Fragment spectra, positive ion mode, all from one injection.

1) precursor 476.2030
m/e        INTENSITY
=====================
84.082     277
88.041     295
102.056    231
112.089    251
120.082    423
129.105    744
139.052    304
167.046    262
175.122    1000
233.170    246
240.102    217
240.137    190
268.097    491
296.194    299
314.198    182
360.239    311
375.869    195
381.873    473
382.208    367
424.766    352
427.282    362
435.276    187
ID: Fragments with one fitting formula: 102.056 C4H8NO2+, 84.082 C5H10N+. Often a marker: 84.082 (lysine or pipecolate immonium); isomers are possible. Retention 3.0 min.

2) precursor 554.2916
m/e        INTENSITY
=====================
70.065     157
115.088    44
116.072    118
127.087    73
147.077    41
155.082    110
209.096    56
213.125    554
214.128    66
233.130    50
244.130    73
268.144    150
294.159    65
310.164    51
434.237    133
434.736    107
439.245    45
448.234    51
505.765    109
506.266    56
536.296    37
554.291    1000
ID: Fragments with one fitting formula: 127.087 C6H11N2O+, 116.072 C5H10NO2+, 115.088 C5H11N2O+, 70.065 C4H8N+. Often a marker: 70.065 (proline immonium); isomers are possible. Retention 2.9 min.

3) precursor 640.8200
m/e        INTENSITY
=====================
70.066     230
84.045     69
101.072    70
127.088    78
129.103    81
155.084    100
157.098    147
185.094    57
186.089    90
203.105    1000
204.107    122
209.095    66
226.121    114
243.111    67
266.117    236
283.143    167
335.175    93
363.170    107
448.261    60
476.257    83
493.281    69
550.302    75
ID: Fragments with one fitting formula: 127.088 C6H11N2O+, 101.072 C4H9N2O+, 84.045 C4H6NO+, 70.066 C4H8N+. Often a marker: 70.066 (proline immonium); isomers are possible. Retention 2.8 min.

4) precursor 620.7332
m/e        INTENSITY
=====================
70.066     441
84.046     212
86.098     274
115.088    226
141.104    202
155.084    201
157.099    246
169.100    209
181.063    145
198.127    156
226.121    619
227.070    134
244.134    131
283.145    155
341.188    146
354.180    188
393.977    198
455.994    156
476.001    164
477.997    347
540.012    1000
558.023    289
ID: Fragments with one fitting formula: 86.098 C5H12N+, 84.046 C4H6NO+, 70.066 C4H8N+. Often a marker: 86.098 (leucine or isoleucine immonium), 84.046 (glutamate or glutamine fragment), 70.066 (proline immonium); isomers are possible. Retention 3.0 min.

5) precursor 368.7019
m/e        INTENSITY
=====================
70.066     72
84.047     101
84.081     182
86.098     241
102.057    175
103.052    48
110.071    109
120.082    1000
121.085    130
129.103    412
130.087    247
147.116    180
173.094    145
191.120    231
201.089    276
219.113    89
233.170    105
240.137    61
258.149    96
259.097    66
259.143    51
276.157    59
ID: Fragments with one fitting formula: 130.087 C6H12NO2+, 129.103 C6H13N2O+, 120.082 C8H10N+, 84.081 C5H10N+, 70.066 C4H8N+. Often a marker: 120.082 (phenylalanine immonium), 84.081 (lysine or pipecolate immonium); isomers are possible. Retention 2.8 min.

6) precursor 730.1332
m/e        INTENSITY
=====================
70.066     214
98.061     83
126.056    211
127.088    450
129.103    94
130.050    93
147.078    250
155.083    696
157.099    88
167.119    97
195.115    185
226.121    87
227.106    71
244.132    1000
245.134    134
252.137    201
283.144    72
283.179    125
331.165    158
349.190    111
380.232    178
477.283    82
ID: Fragments with one fitting formula: 167.119 C9H15N2O+, 130.050 C5H8NO3+, 129.103 C6H13N2O+, 127.088 C6H11N2O+, 126.056 C6H8NO2+, 98.061 C5H8NO+, 70.066 C4H8N+. Often a marker: 70.066 (proline immonium); isomers are possible. Retention 2.8 min.

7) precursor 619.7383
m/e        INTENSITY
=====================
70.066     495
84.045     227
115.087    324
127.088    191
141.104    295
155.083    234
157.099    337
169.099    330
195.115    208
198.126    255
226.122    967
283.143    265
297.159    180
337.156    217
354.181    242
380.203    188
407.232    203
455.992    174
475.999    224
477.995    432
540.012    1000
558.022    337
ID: Fragments with one fitting formula: 115.087 C5H11N2O+, 84.045 C4H6NO+, 70.066 C4H8N+. Often a marker: 84.045 (glutamate or glutamine fragment), 70.066 (proline immonium); isomers are possible. Retention 2.9 min.

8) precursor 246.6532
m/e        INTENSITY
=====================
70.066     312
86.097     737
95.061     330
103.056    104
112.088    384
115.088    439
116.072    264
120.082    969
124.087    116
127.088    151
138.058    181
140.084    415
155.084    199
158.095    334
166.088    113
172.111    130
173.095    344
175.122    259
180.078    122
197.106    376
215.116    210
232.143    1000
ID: Unassigned. Retention 2.7 min.

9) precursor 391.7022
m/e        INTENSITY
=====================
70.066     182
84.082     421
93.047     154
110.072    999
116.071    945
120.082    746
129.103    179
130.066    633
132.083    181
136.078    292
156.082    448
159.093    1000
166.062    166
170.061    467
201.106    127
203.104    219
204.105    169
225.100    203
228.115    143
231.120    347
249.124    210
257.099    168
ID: Fragments with one fitting formula: 156.082 C11H10N+, 130.066 C9H8N+, 120.082 C8H10N+, 116.071 C5H10NO2+, 84.082 C5H10N+, 70.066 C4H8N+. Often a marker: 130.066 (indole methylene), 120.082 (phenylalanine immonium), 84.082 (lysine or pipecolate immonium); isomers are possible. Retention 2.9 min.

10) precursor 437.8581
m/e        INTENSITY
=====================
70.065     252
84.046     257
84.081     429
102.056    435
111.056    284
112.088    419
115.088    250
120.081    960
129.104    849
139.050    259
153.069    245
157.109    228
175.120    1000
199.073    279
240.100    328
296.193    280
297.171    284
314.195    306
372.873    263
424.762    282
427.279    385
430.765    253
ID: Fragments with one fitting formula: 120.081 C8H10N+, 111.056 C5H7N2O+, 102.056 C4H8NO2+, 84.081 C5H10N+, 70.065 C4H8N+. Often a marker: 120.081 (phenylalanine immonium), 84.081 (lysine or pipecolate immonium), 70.065 (proline immonium); isomers are possible. Retention 2.9 min.

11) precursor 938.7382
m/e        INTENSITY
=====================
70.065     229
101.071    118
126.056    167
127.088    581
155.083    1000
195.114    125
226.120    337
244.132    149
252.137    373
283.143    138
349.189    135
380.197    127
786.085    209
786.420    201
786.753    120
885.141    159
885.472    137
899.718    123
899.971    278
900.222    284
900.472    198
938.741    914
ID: Fragments with one fitting formula: 127.088 C6H11N2O+, 126.056 C6H8NO2+, 101.071 C4H9N2O+, 70.065 C4H8N+. Often a marker: 70.065 (proline immonium); isomers are possible. Retention 2.9 min.

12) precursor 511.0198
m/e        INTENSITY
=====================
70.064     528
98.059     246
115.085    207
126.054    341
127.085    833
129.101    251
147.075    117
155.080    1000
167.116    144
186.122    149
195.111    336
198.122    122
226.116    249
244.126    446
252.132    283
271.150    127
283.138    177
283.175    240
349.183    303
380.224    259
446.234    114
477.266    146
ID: Fragments with one fitting formula: 70.064 C4H8N+. Often a marker: 70.064 (proline immonium); isomers are possible. Retention 2.7 min.

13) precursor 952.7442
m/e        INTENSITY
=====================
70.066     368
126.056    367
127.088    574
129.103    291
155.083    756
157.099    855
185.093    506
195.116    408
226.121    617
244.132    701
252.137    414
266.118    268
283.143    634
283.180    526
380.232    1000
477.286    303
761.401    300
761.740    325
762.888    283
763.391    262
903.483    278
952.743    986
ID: Fragments with one fitting formula: 127.088 C6H11N2O+, 70.066 C4H8N+. Often a marker: 70.066 (proline immonium); isomers are possible. Retention 2.8 min.

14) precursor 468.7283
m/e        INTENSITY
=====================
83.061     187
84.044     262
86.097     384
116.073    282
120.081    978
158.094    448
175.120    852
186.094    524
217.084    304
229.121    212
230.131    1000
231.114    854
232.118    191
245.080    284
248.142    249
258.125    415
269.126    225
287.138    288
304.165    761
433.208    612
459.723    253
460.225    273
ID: Fragments with one fitting formula: 120.081 C8H10N+, 86.097 C5H12N+, 83.061 C4H7N2+. Often a marker: 120.081 (phenylalanine immonium), 86.097 (leucine or isoleucine immonium); isomers are possible. Retention 2.9 min.

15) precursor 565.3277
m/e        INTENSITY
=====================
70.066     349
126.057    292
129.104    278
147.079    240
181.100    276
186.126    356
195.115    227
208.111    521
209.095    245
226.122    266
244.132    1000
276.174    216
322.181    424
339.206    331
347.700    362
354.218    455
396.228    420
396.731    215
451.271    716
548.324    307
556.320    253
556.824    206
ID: Fragments with one fitting formula: 70.066 C4H8N+. Often a marker: 70.066 (proline immonium); isomers are possible. Retention 2.8 min.

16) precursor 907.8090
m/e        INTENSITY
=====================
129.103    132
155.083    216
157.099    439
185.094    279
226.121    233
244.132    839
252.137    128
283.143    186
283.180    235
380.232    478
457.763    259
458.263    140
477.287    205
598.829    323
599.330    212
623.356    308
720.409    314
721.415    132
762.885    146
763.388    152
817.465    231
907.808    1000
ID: Fragments with one fitting formula: 129.103 C6H13N2O+. Retention 2.8 min.

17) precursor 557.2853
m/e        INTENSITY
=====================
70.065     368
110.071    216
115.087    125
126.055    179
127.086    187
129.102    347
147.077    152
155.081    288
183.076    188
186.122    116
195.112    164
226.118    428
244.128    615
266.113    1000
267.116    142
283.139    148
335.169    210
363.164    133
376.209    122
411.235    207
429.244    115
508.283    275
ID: Fragments with one fitting formula: 115.087 C5H11N2O+, 70.065 C4H8N+. Often a marker: 70.065 (proline immonium); isomers are possible. Retention 2.7 min.

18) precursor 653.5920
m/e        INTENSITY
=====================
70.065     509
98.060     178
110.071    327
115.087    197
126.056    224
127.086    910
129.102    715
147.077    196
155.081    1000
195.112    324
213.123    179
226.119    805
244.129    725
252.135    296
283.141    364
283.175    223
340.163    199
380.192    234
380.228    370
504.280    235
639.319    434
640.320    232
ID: Fragments with one fitting formula: 126.056 C6H8NO2+, 115.087 C5H11N2O+, 70.065 C4H8N+. Often a marker: 70.065 (proline immonium); isomers are possible. Retention 2.7 min.

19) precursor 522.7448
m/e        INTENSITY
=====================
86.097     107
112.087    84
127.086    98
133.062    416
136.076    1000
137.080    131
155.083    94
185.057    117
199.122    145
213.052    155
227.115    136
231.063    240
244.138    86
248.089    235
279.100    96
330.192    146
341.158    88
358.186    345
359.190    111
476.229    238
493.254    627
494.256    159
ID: Fragments with one fitting formula: 136.076 C8H10NO+, 86.097 C5H12N+. Often a marker: 136.076 (tyrosine immonium); isomers are possible. Retention 2.9 min.

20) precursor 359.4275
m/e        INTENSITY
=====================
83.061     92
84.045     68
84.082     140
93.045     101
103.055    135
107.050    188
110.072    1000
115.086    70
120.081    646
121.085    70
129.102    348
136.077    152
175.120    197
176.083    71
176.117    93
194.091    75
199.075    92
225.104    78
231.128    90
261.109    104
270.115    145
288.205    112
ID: Fragments with one fitting formula: 120.081 C8H10N+, 115.086 C5H11N2O+, 107.050 C7H7O+, 103.055 C8H7+, 84.082 C5H10N+, 84.045 C4H6NO+, 83.061 C4H7N2+. Often a marker: 120.081 (phenylalanine immonium); isomers are possible. Retention 2.9 min.

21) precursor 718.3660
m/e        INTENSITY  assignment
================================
70.065     414        C4H8N+
115.088    265
127.088    315        C6H11N2O+
155.083    502
157.099    277
167.082    432        C8H11N2O2+
185.094    392        C11H11N3+•
226.121    645
256.168    259
266.153    912        C18H20NO+
283.143    314
283.178    252
284.162    711
365.150    368
383.158    537
397.247    275
454.234    252
464.222    280
482.228    1000
500.240    464
502.290    501
613.322    341        C27H45N6O10+
ID: Ion formula probably C30H52N7O13+. A better scan would help confirm this. Retention 2.9 min.

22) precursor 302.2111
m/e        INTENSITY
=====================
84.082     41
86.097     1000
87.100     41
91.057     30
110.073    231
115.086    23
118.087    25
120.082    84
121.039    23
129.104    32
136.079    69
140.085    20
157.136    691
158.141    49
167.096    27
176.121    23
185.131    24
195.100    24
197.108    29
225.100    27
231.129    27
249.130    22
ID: Fragments with one fitting formula: 120.082 C8H10N+, 86.097 C5H12N+. Often a marker: 86.097 (leucine or isoleucine immonium); isomers are possible. Retention 2.8 min.

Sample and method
Sample origin: Homo sapiens
Instrument: maXis
Preparation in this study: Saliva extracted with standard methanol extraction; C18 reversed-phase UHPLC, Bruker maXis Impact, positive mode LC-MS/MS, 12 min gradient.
Extract: methanol
Material: saliva
Time: time point 5
Method: Vials
Data set: SEED - Saliva Metabolomics
